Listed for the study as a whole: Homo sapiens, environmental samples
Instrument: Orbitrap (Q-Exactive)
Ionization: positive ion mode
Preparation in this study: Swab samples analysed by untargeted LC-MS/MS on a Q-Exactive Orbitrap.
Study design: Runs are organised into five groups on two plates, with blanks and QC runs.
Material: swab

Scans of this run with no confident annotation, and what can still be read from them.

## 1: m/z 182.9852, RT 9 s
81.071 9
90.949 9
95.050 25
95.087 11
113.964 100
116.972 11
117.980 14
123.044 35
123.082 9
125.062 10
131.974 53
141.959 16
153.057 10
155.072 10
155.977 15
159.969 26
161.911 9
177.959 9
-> Likely iron adduct ion: FeC5H7N2O2+.

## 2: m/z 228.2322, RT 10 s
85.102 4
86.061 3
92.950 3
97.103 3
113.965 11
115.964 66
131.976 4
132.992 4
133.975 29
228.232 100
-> Ion formula C14H30NO+; adduct and structure open. This scan alone may not settle the call. Some main peaks are unassigned, so the spectrum may be mixed.

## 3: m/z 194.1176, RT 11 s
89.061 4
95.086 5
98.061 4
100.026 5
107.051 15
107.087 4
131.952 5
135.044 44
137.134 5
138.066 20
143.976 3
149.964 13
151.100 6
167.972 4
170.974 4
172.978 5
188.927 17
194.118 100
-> C11H16NO2+; most likely C11H15NO2 as [M+H]+. No structure assigned.

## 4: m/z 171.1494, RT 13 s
83.061 3 C4H7N2+ loss of C5H12O
83.086 11 C6H11+ loss of C3H8N2O
89.071 62 C3H9N2O+ loss of C6H10
90.055 10
109.077 3 C6H9N2+ loss of C3H10O
111.045 6
111.093 4
116.071 23
131.976 5
139.039 10
147.970 6
148.977 7
149.942 4
155.083 5
171.149 100 precursor
-> C9H19N2O+; most likely C9H18N2O as [M+H]+. No structure assigned.

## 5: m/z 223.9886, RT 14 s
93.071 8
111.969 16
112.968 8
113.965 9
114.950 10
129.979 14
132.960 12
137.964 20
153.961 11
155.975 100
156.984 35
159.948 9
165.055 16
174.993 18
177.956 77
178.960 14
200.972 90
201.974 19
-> Likely inorganic or metal-containing ion.

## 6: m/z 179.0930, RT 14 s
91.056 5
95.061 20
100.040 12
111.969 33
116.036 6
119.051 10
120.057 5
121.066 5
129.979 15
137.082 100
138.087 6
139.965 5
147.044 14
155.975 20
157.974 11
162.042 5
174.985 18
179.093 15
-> Best ion formula, uncertain: C8H11N4O+.

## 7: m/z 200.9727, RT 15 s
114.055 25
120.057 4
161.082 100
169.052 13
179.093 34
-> Likely inorganic or metal-containing ion. This scan alone may not settle the call.

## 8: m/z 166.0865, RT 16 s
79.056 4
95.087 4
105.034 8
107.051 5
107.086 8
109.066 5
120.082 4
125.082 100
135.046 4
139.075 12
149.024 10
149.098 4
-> Best ion formula, uncertain: C9H12NO2+.

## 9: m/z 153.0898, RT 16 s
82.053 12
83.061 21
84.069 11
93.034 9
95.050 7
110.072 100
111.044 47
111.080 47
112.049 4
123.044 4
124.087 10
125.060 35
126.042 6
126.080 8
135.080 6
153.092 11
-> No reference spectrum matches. Formula: undetermined. Precursor loses C2H2O to 111.080. Low-mass fragments fit 135.080 C9H11O+, 125.060 C7H9O2+, 124.087 C6H10N3+, 111.044 C6H7O2+, 110.072 C5H8N3+, 95.050 C6H7O+, 93.034 C6H5O+, 83.061 C4H7N2+. Commonly read as 110.072 (histidine immonium), though other structures fit.

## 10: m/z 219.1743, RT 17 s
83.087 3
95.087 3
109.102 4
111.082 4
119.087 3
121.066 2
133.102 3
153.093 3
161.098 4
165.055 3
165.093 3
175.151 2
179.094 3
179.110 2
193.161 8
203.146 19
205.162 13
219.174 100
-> Best ion formula, uncertain: C15H23O+.

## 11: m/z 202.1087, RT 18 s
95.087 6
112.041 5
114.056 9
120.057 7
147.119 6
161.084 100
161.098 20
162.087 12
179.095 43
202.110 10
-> Best ion formula, uncertain: C10H12N5+. This scan alone may not settle the call. Some main peaks are unassigned, so the spectrum may be mixed.

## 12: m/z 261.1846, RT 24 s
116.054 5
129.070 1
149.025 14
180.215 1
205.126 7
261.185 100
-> Best ion formula, uncertain: C17H25O2+. This scan alone may not settle the call.

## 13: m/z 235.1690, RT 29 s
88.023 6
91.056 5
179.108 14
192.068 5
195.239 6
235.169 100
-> Ion formula C15H23O2+; adduct and structure open. This scan alone may not settle the call.

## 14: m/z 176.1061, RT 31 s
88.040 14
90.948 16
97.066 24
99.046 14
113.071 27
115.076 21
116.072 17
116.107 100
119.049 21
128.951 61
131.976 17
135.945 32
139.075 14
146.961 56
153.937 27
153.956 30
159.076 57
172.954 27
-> Best ion formula, uncertain: C11H14NO+. This scan alone may not settle the call. Some main peaks are unassigned, so the spectrum may be mixed.

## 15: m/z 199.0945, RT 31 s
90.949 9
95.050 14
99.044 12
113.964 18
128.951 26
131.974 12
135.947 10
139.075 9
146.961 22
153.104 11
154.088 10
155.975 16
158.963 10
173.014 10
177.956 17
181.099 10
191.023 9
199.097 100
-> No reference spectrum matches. Formula: undetermined. Precursor loses C2H4O2 to 139.075.

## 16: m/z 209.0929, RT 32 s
86.974 7
113.964 7
121.040 11 C6H5N2O+ loss of C4H8O2
121.065 6 C8H9O+ loss of C2H4N2O2
142.981 6
143.998 17
149.060 11 C9H9O2+ loss of CH4N2O
151.039 6 C8H7O3+ loss of C2H6N2
166.015 8
167.070 25 C9H11O3+ loss of CH2N2
177.055 17
181.088 6
191.082 100 C10H11N2O2+ loss of H2O
192.067 6
192.087 13
192.105 9
203.938 8
209.093 28 precursor
-> Best ion formula, uncertain: C10H13N2O3+. This scan alone may not settle the call.

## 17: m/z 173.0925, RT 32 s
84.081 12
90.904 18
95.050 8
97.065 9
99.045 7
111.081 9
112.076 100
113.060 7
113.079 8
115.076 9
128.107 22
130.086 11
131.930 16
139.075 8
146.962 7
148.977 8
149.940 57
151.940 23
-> C7H13N2O3+; most likely C7H12N2O3 as [M+H]+. No structure assigned.

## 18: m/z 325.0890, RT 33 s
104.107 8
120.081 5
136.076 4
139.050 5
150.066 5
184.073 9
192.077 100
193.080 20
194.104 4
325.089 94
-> Best ion formula, uncertain: C13H18NaO8+. This scan alone may not settle the call.

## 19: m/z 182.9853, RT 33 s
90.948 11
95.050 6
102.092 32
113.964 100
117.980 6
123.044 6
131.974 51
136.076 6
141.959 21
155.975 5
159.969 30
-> Likely iron adduct ion: FeC5H7N2O2+.

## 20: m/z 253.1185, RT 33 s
97.065 13 C6H9O+
113.964 8
120.081 26 C8H10N+
121.040 10 C6H5N2O+
131.974 3
136.076 6 C8H10NO+
139.050 51 C6H7N2O2+
158.974 3
165.055 5 C9H9O3+ loss of C3H8N2O
168.011 11
182.084 9 C12H10N2+•
186.000 5
217.062 3
229.988 4
235.071 37
235.112 6
236.074 5
253.118 100 precursor
-> C12H17N2O4+; most likely C12H16N2O4 as [M+H]+. No structure assigned. This scan alone may not settle the call.

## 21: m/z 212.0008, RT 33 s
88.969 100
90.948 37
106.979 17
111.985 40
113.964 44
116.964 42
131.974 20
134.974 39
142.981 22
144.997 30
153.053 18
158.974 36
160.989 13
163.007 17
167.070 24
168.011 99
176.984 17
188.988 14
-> Likely iron adduct ion: FeC7H10NO3+.

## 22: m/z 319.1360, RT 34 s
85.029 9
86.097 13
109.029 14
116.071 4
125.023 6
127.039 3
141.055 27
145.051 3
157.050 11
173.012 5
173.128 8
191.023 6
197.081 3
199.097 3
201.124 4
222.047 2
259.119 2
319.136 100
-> Likely magnesium adduct ion: MgC14H24O5Na+.

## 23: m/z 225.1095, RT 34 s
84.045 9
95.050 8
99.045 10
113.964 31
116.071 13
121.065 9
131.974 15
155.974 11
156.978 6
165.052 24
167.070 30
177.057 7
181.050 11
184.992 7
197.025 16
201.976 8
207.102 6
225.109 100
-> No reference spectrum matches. Formula: undetermined. Low-mass fragments fit 116.071 C5H10NO2+, 99.045 C5H7O2+.

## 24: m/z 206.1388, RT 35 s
76.076 86 C3H10NO+
85.065 5 C5H9O+
95.050 5 C6H7O+
102.055 25 C4H8NO2+ (*C(=O)NCCCO)
103.076 6 C5H11O2+ (*C(O)C(C)(C)CO)
120.081 100 C8H10N+ loss of CH10O4
121.084 5
166.086 28
170.117 18 C9H16NO2+ loss of 2 H2O
188.128 37 C9H18NO3+ loss of H2O
189.132 5
197.025 8
206.139 79 precursor
-> Likely Dexpanthenol, CC(C)(CO)C(O)C(=O)NCCCO (C9H19NO4, [M+H]+).
Ranked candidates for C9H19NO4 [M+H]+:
Dexpanthenol, CC(C)(CO)C(O)C(=O)NCCCO, p=0.74
something else, p=0.26

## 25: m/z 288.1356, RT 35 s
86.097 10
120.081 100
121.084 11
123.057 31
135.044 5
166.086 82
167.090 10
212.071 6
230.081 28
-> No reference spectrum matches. Formula: undetermined. Low-mass fragments fit 120.081 C8H10N+, 86.097 C5H12N+. Commonly read as 120.081 (phenylalanine immonium), though other structures fit.
